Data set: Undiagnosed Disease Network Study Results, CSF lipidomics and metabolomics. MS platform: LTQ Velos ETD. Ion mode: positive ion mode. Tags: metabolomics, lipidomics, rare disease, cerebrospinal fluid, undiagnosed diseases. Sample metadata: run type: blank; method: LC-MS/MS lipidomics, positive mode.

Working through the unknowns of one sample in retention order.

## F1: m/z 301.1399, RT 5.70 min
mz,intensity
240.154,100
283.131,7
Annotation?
The ion is C16H22NaO4+. Another ion of the same compound would help confirm this.

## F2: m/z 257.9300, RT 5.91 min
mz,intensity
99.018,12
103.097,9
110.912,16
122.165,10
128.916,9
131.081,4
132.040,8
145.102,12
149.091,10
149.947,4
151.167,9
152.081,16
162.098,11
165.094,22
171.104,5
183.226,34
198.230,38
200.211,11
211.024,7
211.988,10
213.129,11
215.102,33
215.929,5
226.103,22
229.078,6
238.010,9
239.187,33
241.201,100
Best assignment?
No formula scored well. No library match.

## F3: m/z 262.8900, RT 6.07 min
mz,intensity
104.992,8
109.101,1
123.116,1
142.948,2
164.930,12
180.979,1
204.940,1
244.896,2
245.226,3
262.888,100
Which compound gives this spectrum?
Reads as inorganic or metal-containing ion. Confidence 0.80.

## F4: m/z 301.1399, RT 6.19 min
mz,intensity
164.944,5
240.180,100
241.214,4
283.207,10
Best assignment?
Ion formula probably C16H22NaO4+. Another ion of the same compound would help confirm this.

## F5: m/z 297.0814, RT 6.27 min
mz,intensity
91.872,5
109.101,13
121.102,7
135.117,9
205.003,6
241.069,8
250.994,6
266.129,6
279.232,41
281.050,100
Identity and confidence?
Reads as siloxane background ion. Confidence 0.95.

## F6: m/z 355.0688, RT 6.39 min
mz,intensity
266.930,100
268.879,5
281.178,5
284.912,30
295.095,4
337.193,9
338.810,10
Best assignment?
Reads as siloxane background ion. A better scan would help confirm this. Confidence 0.93.

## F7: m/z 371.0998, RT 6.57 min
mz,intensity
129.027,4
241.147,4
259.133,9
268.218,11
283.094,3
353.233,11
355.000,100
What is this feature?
Reads as siloxane background ion. A better scan would help confirm this. Confidence 0.93.

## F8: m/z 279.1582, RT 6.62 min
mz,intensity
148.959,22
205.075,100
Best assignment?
The ion is C16H23O4+. A better scan would help confirm this. Some main peaks are unassigned, so the spectrum may be mixed.

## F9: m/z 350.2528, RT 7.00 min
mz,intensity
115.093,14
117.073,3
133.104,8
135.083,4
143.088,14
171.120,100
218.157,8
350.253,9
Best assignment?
Candidate ion formulas, none certain: C21H36NOS+ (79% of fragment height). The first would be C21H35NOS as [M+H]+. If C21H36NOS+: assigned ions: 218.157 C11H24NOS+, 171.120 C10H19S+, 143.088 C8H15S+, 135.083 C6H15OS+, 133.104 C7H17S+. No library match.

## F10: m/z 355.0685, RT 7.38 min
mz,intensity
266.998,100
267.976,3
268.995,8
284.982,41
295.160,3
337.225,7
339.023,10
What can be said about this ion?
Reads as siloxane background ion. A better scan would help confirm this. Confidence 0.93.

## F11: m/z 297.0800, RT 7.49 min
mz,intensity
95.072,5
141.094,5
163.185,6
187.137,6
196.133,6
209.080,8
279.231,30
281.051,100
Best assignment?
Reads as siloxane background ion. Confidence 0.95.

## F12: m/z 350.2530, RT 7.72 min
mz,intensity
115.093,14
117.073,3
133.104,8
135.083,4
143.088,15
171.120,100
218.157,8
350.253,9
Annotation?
Candidate ion formulas, none certain: C21H36NOS+ (82% of fragment height). The first would be C21H35NOS as [M+H]+. If C21H36NOS+: main product ions: 218.157 C11H24NOS+, 171.120 C10H19S+, 143.088 C8H15S+, 135.083 C6H15OS+, 133.104 C7H17S+. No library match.

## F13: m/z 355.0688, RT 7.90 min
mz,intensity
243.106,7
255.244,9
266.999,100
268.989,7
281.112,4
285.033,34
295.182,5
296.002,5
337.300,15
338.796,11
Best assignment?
Reads as siloxane background ion. A better scan would help confirm this. Confidence 0.93.

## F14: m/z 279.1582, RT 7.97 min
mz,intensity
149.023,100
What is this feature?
Likely formula C16H22O4 ([M+H]+, ion C16H23O4+). Class: Benzene and substituted derivatives. Confidence 0.88.
Possible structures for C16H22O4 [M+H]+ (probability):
- 0.23 Dibutyl phthalate, CCCCOC(=O)c1ccccc1C(=O)OCCCC
- 0.05 Diisobutyl phthalate, CC(C)COC(=O)c1ccccc1C(=O)OCC(C)C
- 0.05 Octyl hydrogen phthalate, CCCCCCCCOC(=O)c1ccccc1C(=O)O
- 0.67 none of these
Peak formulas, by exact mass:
- 149.023 C8H5O3+

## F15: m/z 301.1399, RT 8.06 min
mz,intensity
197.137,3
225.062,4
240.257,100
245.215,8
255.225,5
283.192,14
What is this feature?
The ion is C16H22NaO4+. Another ion of the same compound would help confirm this.
